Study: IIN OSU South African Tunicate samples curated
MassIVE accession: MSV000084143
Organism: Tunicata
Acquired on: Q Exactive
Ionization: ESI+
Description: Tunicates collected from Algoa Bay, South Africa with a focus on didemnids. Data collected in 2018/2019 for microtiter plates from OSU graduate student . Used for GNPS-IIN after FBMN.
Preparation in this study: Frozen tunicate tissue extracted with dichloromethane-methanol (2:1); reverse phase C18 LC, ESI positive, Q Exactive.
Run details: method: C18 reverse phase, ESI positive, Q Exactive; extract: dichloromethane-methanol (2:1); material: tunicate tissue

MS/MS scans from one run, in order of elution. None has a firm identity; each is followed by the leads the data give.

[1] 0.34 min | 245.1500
MINOR, below 10%: m/z 212.1154, 199.1071 [C9H15N2O3+ loss of C2H6O], 197.0923 [C9H13N2O3+ loss of C2H8O], 180.9840, 187.0832, 113.0345 [C4H5N2O2+], 84.9598
MODERATE, 10-40%: m/z 230.1263, 186.0997
MAJOR, above 40% of base peak: m/z 245.1497 [precursor]
Result: Ion formula probably C11H21N2O4+. Confidence 0.70.

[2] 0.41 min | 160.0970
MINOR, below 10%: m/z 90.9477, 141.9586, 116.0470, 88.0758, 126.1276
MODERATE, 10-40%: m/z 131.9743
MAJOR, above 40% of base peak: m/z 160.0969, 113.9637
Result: Ion formula probably C7H14NO3+. The call may need more than this one scan.

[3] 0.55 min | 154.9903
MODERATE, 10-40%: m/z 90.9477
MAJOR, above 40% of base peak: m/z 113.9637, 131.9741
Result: Likely inorganic or metal-containing ion. Confidence 0.80.

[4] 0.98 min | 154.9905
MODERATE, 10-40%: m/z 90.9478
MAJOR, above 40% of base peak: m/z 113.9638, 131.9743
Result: Likely inorganic or metal-containing ion. Confidence 0.80.

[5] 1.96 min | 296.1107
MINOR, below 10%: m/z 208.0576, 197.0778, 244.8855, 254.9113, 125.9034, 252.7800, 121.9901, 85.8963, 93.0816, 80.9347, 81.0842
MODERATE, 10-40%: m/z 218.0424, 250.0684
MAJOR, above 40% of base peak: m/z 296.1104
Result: Losses from the precursor: C2H6O to 250.0684. Tentative formulas, best first: C12H19NNaO6+ 0.10. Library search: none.

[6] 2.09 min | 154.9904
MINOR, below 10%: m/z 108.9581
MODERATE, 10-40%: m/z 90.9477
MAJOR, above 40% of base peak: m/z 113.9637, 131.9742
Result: Likely inorganic or metal-containing ion. Confidence 0.80.

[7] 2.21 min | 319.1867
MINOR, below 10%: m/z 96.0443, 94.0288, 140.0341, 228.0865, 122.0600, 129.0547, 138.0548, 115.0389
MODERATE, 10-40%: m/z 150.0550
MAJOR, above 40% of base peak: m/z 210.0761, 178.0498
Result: By mass alone: 129.0547 C6H9O3+, 96.0443 C5H6NO+, 94.0288 C5H4NO+. No confident formula. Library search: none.

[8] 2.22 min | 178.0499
MINOR, below 10%: m/z 83.0128 [C4H3O2+ loss of C5H5NO], 149.9848, 88.0217, 113.9637, 121.0276 [C7H5O2+ loss of C2H3NO], 159.9686, 94.0652 [C6H8N+ loss of C3O3], 115.9795, 96.0445 [C5H6NO+ loss of C4H2O2], 85.9764, 85.9705
MODERATE, 10-40%: m/z 150.0550 [C8H8NO2+ loss of CO], 112.0393 [C5H6NO2+ loss of C4H2O], 91.0541 [C7H7+ loss of C2HNO3], 131.9744
MAJOR, above 40% of base peak: m/z 122.0600 [C7H8NO+ loss of C2O2], 178.0497 [precursor], 140.0341 [C6H6NO3+ loss of C3H2], 119.0492 [C8H7O+ loss of CHNO2]
Result: C9H8NO3+; most likely C9H7NO3 as [M+H]+. No structure assigned. Confidence 0.77.
Structure candidates for C9H7NO3 [M+H]+, most likely first: C#CCOC(=O)c1cccnc1O (in silico) (12%); C#CCOC(=O)c1ncccc1O (in silico) (3%); not listed (85%)

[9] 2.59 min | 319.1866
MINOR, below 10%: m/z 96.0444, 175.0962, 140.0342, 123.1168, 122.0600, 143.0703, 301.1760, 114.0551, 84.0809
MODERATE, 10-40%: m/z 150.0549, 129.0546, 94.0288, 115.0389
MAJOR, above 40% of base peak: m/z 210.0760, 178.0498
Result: By mass alone: 129.0546 C6H9O3+, 123.1168 C9H15+, 115.0389 C5H7O3+, 96.0444 C5H6NO+, 94.0288 C5H4NO+. No confident formula. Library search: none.

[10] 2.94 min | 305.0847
MINOR, below 10%: m/z 90.9766, 185.0416 [C6H10NaO5+]
MODERATE, 10-40%: m/z 245.0634 [C8H14NaO7+ loss of C2H4O2], 275.0738 [C9H16NaO8+ loss of CH2O], 215.0527 [C7H12NaO6+ loss of C3H6O3], 103.0389 [C4H7O3+]
MAJOR, above 40% of base peak: m/z 305.0843 [precursor]
Result: Ion formula probably C10H18NaO9+. Confidence 0.62.

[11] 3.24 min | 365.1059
MINOR, below 10%: m/z 185.0428 [C6H10NaO5+], 224.9406, 171.0274 [C5H8NaO5+]
MODERATE, 10-40%: m/z 275.0739 [C9H16NaO8+ loss of C3H6O3], 245.0635 [C8H14NaO7+], 335.0952 [C11H20NaO10+ loss of CH2O], 305.0843 [C10H18NaO9+ loss of C2H4O2], 103.0389 [C4H7O3+], 215.0525 [C7H12NaO6+]
MAJOR, above 40% of base peak: m/z 365.1056 [precursor]
Result: Likely Melibiose, OCC1OC(OCC2OC(O)C(O)C(O)C2O)C(O)C(O)C1O or a close isomer (C12H22O11, [M+Na]+). Confidence 0.75.
Structure candidates for C12H22O11 [M+Na]+, most likely first: Melibiose, OCC1OC(OCC2OC(O)C(O)C(O)C2O)C(O)C(O)C1O (16%); CC(=O)OCOCOCOCOCOCOCOCOC(C)=O (9%); not listed (75%)

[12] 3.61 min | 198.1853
MINOR, below 10%: m/z 143.1543, 181.1585 [C12H21O+ loss of NH3], 97.1012 [C7H13+], 174.9848, 141.1467, 100.0758 [C5H10NO+ loss of C7H14], 107.0850 [C8H11+ loss of C4H13NO], 95.0855 [C7H11+], 126.1278, 183.1857, 84.0809, 114.0911, 126.9554, 128.1068, 133.9753, 111.0804
MODERATE, 10-40%: m/z 198.1851 [precursor], 163.1482 [C12H19+ loss of H2O + NH3], 115.9642, 83.0857 [C6H11+]
MAJOR, above 40% of base peak: m/z 140.1432 [C9H18N+ loss of C3H6O], 91.0542 [C7H7+]
Result: The ion is C12H24NO+. This scan alone may not settle the call. Confidence 0.92.
Structure candidates for C12H23NO [M+H]+, most likely first: 1-[1-(aminomethyl)cyclobutyl]-5-methylhexan-2-one, CC(C)CCC(=O)CC1(CN)CCC1 (11%); 2-(1,3,3-trimethyl-2-oxabicyclo[2.2.2]octan-6-yl)ethanamine, CC1(C)OC2(C)CCC1CC2CCN (3%); not listed (86%)

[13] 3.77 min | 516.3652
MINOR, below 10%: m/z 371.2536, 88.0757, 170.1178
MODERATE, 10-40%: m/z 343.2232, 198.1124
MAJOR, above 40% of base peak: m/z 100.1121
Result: By mass alone: 100.1121 C6H14N+. Tentative formulas, best first: C26H50N3O7+ 0.48. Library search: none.

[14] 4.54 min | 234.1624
MINOR, below 10%: m/z 121.1011 [C9H13+], 95.0857 [C7H11+], 111.0807 [C7H11O+], 97.0649 [C6H9O+], 128.1072 [C7H14NO+], 125.0961 [C8H13O+], 93.0701 [C7H9+], 123.1171 [C9H15+], 86.0601 [C4H8NO+], 109.1012 [C8H13+], 139.1121, 135.1170, 142.1225 [C8H16NO+ loss of C4H9Cl], 79.0546 [C6H7+], 83.0494 [C5H7O+], 139.1482 [C10H19+ loss of C2H6ClNO], 88.0758 [C4H10NO+], 156.1748 [C10H22N+ loss of C2H3ClO]
MODERATE, 10-40%: m/z 83.0857 [C6H11+], 163.1483, 97.1013 [C7H13+], 198.1853 [C12H24NO+ loss of HCl], 181.1589, 107.0856 [C8H11+], 81.0702 [C6H9+], 114.0915 [C6H12NO+], 100.0756 [C5H10NO+]
MAJOR, above 40% of base peak: m/z 234.1622 [precursor]
Result: [M+H]+ of C12H24ClNO; a weak lead is 12-chlorododecanamide, NC(=O)CCCCCCCCCCCCl or something close to it. Confidence 0.68.
Structure candidates for C12H24ClNO [M+H]+, most likely first: 12-chlorododecanamide, NC(=O)CCCCCCCCCCCCl (68%); not listed (32%)

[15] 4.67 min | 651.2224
MINOR, below 10%: m/z 87.0439 [C4H7O2+], 177.1115, 102.0676, 80.0545, 118.1554
MODERATE, 10-40%: m/z 89.0598, 133.0858
MAJOR, above 40% of base peak: m/z 337.1042 [C18H18NaO5+]
Result: Ion formula probably C36H36NaO10+. Confidence 0.83.

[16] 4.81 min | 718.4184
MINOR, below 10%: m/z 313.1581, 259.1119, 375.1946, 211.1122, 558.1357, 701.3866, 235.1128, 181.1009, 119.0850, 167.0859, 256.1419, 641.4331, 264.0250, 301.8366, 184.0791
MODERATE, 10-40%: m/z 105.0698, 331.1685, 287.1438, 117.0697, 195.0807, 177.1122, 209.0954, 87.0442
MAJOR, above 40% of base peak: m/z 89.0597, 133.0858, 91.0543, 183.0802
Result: By mass alone: 133.0858 C6H13O3+, 117.0697 C9H9+, 105.0698 C8H9+, 91.0543 C7H7+, 89.0597 C4H9O2+, 87.0442 C4H7O2+. Tentative formulas, best first: C39H60NO11+ 0.21. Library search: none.

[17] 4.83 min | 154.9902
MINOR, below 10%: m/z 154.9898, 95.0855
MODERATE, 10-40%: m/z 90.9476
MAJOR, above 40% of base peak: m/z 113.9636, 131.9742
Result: Reads as iron adduct ion (FeC4H7N2O+). Confidence 0.92.

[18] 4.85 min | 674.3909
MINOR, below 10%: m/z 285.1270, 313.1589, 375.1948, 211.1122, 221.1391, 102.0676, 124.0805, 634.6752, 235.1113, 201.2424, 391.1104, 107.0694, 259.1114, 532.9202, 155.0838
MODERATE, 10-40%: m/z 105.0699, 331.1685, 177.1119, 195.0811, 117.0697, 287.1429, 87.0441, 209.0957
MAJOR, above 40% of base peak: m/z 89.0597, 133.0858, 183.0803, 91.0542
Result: Tentative formulas, best first: C37H56NO10+ 0.55. The first would be C37H52O10 as [M+NH4]+. Assuming C37H56NO10+: fragments: 331.1685 C23H23O2+, 313.1589 C23H21O+, 287.1429 C21H19O+, 285.1270 C21H17O+, 211.1122 C15H15O+, 209.0957 C15H13O+, 195.0811 C14H11O+, 183.0803 C13H11O+, 117.0697 C9H9+, 105.0699 C8H9+, 91.0542 C7H7+, 87.0441 C4H7O2+. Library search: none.

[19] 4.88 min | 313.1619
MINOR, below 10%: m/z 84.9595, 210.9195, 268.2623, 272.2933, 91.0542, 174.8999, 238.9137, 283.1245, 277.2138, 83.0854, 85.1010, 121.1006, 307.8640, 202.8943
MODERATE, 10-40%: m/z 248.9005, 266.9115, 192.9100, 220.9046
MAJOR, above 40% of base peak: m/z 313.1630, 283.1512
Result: Losses from the precursor: CH2O to 283.1512. By mass alone: 121.1006 C9H13+, 91.0542 C7H7+, 85.1010 C6H13+, 83.0854 C6H11+. No confident formula. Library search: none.
